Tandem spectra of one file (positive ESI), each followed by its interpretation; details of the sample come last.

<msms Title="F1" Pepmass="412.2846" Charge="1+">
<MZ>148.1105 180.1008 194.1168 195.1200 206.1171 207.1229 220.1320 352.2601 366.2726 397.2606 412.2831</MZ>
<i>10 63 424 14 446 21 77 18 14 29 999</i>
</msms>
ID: Tentative composition C26H38NO3+. tR 9.4 min.
Fragment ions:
180.1008 C10H14NO2+
194.1168 C11H16NO2+
206.1171 C12H16NO2+
220.1320 C13H18NO2+
412.2831 C26H38NO3+ precursor

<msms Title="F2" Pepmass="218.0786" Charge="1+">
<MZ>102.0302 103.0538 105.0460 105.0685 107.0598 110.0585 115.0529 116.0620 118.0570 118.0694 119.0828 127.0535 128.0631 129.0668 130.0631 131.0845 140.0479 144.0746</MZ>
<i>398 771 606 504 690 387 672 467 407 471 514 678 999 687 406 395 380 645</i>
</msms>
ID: Tentative composition C10H13NNaO3+. tR 8.4 min.

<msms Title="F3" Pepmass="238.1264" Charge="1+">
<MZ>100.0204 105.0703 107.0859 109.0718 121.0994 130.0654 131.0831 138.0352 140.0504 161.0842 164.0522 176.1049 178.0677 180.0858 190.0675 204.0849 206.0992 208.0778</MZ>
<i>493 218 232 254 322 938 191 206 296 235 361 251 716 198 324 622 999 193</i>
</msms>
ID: Neutral losses: CH4O to 206.0992. Candidate ion formulas, none certain: C13H20NOS+ (83% of fragment height). Top candidate: [M+H]+ of C13H19NOS. Under C13H20NOS+: fragment formulas: 208.0778 C11H14NOS+, 206.0992 C12H16NS+, 204.0849 C12H14NS+, 190.0675 C11H12NS+, 178.0677 C10H12NS+, 176.1049 C11H14NO+, 164.0522 C9H10NS+, 138.0352 C7H8NS+, 130.0654 C9H8N+, 121.0994 C9H13+, 107.0859 C8H11+, 105.0703 C8H9+, 100.0204 C4H6NS+. tR 11.1 min.

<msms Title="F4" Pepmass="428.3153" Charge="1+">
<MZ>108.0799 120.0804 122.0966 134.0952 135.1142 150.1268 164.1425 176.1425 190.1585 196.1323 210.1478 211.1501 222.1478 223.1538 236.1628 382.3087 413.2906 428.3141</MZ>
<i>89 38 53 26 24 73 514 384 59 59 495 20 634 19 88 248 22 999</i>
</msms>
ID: C27H42NO3+; most likely C27H41NO3 as [M+H]+. No structure assigned. Likely class: Steroids and steroid derivatives. tR 11.5 min.
Fragment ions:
108.0799 C7H10N+
120.0804 C8H10N+
122.0966 C8H12N+
134.0952 C9H12N+
150.1268 C10H16N+
164.1425 C11H18N+
176.1425 C12H18N+
190.1585 C13H20N+
196.1323 C11H18NO2+
210.1478 C12H20NO2+
222.1478 C13H20NO2+
236.1628 C14H22NO2+
382.3087 C26H40NO+
428.3141 C27H42NO3+ precursor

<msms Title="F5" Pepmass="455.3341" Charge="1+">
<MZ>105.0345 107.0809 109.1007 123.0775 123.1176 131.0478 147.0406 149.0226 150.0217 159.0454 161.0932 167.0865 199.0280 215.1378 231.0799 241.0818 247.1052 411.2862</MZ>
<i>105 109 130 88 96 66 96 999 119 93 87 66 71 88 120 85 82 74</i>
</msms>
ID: Small ions: 123.1176 C9H15+, 109.1007 C8H13+. tR 21.3 min.

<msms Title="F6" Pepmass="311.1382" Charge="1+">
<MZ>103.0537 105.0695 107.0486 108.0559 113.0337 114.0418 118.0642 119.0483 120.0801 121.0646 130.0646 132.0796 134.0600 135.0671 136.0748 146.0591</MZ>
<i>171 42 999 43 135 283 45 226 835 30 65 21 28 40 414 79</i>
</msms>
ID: Likely cyclo(L-Tyr-Phe), O=C1NC(Cc2ccc(O)cc2)C(=O)NC1Cc1ccccc1 or a close isomer (C18H18N2O3, [M+H]+). Likely class: Carboxylic acids and derivatives. tR 7.4 min.
Fragment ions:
103.0537 C8H7+
105.0695 C8H9+
107.0486 C7H7O+
113.0337 C4H5N2O2+
118.0642 C8H8N+
119.0483 C8H7O+
120.0801 C8H10N+
130.0646 C9H8N+
136.0748 C8H10NO+
146.0591 C9H8NO+
Possible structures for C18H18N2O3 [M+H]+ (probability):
cyclo(L-Tyr-Phe), O=C1NC(Cc2ccc(O)cc2)C(=O)NC1Cc1ccccc1 (75%)
other (25%)

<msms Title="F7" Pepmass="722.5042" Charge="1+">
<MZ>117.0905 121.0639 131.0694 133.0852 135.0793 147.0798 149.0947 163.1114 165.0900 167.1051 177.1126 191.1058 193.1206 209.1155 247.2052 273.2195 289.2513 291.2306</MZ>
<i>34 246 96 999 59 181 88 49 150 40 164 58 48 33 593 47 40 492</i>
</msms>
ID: [M+NH4]+ of C37H68O12; a weak lead is CCCCCCCCCc1ccc(OCCOCCOCCOCCOCCOCCOCCOCCOCCOCCOCCO)cc1 or something close to it. Likely class: Phenol ethers. tR 17.1 min.
Fragment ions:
121.0639 C8H9O+
131.0694 C6H11O3+
133.0852 C6H13O3+
135.0793 C9H11O+
147.0798 C10H11O+
149.0947 C10H13O+
163.1114 C11H15O+
165.0900 C10H13O2+
177.1126 C8H17O4+
191.1058 C12H15O2+
193.1206 C12H17O2+
247.2052 C17H27O+
273.2195 C19H29O+
291.2306 C19H31O2+
Possible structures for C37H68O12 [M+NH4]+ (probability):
CCCCCCCCCc1ccc(OCCOCCOCCOCCOCCOCCOCCOCCOCCOCCOCCO)cc1 (39%)
CCCCCCC(C)(C)c1ccc(OCCOCCOCCOCCOCCOCCOCCOCCOCCOCCOCCO)cc1 (5%)
CCC(C)CCC(CC)c1ccc(OCCOCCOCCOCCOCCOCCOCCOCCOCCOCCOCCO)cc1 (5%)
CCCCCC(C)(CC)c1ccc(OCCOCCOCCOCCOCCOCCOCCOCCOCCOCCOCCO)cc1 (4%)
other (47%)

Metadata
Source given for the study: Environmental
Acquired on: Agilent 6545 LC/Q-TOF
Medium: GAM medium
Treatment: Progesterone
Project: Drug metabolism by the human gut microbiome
